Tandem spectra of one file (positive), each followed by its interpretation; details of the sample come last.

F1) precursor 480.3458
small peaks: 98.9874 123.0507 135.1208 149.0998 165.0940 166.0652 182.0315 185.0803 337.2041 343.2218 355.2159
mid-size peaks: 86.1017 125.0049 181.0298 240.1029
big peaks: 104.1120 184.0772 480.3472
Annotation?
C24H51NO6P+; most likely C24H50NO6P as [M+H]+. No structure assigned. Observed at 6.9 min.

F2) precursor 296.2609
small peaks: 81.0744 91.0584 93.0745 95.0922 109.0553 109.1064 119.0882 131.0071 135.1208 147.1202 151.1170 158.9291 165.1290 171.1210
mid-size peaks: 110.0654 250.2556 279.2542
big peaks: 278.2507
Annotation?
Ion formula probably C18H34NO2+. Confidence 0.78. Observed at 7.0 min.
Fragment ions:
  165.1290 = C11H17O+
  250.2556 = C17H32N+ (CH2O2 lost)
  278.2507 = C18H32NO+ (H2O lost)

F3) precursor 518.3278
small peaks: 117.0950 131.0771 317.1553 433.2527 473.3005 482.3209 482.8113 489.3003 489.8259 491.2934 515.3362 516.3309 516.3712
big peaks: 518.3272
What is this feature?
Ion formula probably C26H49NO7P+. A better scan would help confirm this. Observed at 7.1 min.

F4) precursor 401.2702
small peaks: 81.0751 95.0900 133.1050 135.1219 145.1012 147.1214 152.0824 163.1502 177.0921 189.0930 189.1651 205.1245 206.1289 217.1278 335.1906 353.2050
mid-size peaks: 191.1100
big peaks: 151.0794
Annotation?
Ion formula probably C25H37O4+. A better scan would help confirm this. Much of the strong signal is not assigned to this ion. Observed at 7.1 min.

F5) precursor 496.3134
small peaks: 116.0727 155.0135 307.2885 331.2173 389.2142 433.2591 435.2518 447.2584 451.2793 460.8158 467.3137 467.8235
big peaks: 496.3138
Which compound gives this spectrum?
Ion formula probably C24H48O8P+. What was isolated is the M+1 isotope of that ion. Observed at 7.2 min.

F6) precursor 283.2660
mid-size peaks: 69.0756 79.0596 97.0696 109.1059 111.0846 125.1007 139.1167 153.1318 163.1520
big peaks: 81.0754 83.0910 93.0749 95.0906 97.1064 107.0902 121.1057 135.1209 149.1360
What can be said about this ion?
Ion formula probably C18H35O2+. A better scan would help confirm this. Much of the strong signal is not assigned to this ion. Observed at 7.2 min.

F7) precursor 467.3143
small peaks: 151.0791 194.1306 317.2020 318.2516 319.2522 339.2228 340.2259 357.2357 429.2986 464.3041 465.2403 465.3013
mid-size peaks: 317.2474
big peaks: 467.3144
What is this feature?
Ion formula probably C28H44NaO4+. A better scan would help confirm this. Confidence 0.79. Observed at 7.2 min.

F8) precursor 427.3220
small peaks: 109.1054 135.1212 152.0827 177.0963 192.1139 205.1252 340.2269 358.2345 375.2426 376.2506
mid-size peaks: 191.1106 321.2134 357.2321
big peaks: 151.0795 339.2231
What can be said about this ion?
C28H43O3+; most likely C28H42O3 as [M+H]+. No structure assigned. Much of the strong signal is not assigned to this ion. Observed at 7.2 min.

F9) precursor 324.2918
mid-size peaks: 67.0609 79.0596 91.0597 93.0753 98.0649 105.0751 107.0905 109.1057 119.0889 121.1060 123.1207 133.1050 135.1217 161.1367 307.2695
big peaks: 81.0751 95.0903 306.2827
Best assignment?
Ion formula probably C20H38NO2+. A better scan would help confirm this. Much of the strong signal is not assigned to this ion. Observed at 7.3 min.

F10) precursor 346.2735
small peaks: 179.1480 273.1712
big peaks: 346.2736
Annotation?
Ion formula probably C22H36NO2+. A better scan would help confirm this. Observed at 7.3 min.

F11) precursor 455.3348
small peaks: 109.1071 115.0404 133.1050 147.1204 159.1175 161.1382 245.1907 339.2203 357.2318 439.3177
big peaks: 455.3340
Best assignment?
Ion formula probably C24H48NaO6+. A better scan would help confirm this. Observed at 7.3 min.

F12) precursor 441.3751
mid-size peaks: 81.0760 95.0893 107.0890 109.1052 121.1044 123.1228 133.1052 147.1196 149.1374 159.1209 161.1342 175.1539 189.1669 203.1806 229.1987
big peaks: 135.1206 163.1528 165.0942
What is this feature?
Composition C30H49O2+; not identified further. Much of the strong signal is not assigned to this ion. Observed at 7.6 min.

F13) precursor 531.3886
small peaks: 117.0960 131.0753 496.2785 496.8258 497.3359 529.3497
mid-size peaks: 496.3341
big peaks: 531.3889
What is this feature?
Ion formula probably C27H56NaO8+. This ion alone may not settle the call. Observed at 7.7 min.

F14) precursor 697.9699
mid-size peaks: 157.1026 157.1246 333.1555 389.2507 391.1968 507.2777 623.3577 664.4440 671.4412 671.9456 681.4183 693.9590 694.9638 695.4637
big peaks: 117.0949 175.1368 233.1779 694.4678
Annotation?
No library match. No formula scored well. Observed at 7.9 min.

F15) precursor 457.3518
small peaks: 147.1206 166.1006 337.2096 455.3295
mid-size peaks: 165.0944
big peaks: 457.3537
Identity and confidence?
Ion formula probably C26H49O6+. A better scan would help confirm this. Observed at 8.1 min.

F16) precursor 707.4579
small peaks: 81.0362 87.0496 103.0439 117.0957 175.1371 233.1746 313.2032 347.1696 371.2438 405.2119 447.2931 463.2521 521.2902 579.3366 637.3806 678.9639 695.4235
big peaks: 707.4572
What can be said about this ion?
Ion formula probably C34H68NaO13+. A better scan would help confirm this. Observed at 8.1 min.

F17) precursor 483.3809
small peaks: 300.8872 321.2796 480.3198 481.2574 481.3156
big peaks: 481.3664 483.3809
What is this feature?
Ion formula probably C30H52NaO3+. A better scan would help confirm this. Observed at 8.1 min.

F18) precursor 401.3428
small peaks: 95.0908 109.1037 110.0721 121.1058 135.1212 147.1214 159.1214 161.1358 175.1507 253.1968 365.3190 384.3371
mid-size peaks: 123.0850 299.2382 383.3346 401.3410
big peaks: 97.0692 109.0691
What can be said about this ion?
C27H45O2+; most likely C27H44O2 as [M+H]+. No structure assigned. Much of the strong signal is not assigned to this ion. Observed at 8.2 min.

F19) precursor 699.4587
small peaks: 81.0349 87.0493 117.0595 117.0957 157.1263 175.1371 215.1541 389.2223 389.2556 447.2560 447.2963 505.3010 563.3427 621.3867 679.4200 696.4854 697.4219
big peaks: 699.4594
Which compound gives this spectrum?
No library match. No formula scored well. Observed at 8.6 min.

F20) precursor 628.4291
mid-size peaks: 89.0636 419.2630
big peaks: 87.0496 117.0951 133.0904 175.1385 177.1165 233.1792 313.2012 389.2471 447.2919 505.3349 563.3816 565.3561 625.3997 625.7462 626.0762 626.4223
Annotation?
Reads as siloxane background ion. A better scan would help confirm this. Confidence 0.93. Observed at 9.0 min.

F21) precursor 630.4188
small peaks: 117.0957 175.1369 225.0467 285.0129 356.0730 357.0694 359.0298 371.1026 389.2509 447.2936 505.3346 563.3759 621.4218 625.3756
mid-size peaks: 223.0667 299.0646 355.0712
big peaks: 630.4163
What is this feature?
Reads as siloxane background ion. Confidence 0.95. Observed at 9.0 min.

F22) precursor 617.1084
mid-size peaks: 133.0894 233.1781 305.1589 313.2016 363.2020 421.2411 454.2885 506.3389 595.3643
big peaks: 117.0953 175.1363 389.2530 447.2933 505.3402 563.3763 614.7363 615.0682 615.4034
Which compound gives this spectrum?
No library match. No formula scored well. Observed at 9.2 min.

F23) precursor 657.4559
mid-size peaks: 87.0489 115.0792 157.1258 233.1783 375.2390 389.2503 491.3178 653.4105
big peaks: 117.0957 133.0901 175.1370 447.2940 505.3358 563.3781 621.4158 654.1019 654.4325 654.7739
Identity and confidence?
Ion formula probably C34H66NaO10+. This spectrum alone may not be enough to confirm it. Much of the strong signal is not assigned to this ion. Observed at 9.5 min.

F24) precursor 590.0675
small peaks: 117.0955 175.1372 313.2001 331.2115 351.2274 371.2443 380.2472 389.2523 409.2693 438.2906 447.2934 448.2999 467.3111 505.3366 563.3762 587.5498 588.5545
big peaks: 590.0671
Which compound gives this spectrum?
Reads as inorganic or metal-containing ion. A better scan would help confirm this. Confidence 0.77. Observed at 10.0 min.

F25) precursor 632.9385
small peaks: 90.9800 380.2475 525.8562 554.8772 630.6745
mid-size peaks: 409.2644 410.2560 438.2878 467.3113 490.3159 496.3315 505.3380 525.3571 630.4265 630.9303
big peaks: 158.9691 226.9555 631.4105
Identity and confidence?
Reads as inorganic or metal-containing ion. A better scan would help confirm this. Confidence 0.70. Observed at 11.8 min.

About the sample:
Organism: Mus musculus
Instrument: impact
Preparation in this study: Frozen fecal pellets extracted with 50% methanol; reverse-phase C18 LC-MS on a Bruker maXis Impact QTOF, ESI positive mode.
Treatment: Trypanosoma cruzi infection (CL+Luc)
Infection phase: post
Extract: 50% methanol
Method: LC-MS C18 positive ESI, maXis Impact
Latitude and longitude as deposited: 32.84 N, 117.26 W
Material: feces
Time: day 17 post-infection
Health: Chagas disease (infected)
